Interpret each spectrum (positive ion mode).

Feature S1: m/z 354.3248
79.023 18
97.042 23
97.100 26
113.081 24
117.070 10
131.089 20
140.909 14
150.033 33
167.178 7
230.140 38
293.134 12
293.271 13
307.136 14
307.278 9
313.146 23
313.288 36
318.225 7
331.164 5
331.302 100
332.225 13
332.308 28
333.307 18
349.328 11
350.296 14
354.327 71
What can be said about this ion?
Fragments with one fitting formula: 97.100 C7H13+. tR 6.8 min.

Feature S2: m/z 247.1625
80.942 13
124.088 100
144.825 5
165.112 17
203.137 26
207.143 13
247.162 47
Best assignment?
Formula candidates: C11H23N2O4+ (score 0.14, explains 67%). tR 8.7 min.

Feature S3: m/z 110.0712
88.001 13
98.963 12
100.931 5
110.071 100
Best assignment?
Best ion formula, uncertain: C5H8N3+. This scan alone may not settle the call. tR 9.9 min.

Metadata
Acquired on: maXis
Method: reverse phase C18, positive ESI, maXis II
Run type: blank
Dataset: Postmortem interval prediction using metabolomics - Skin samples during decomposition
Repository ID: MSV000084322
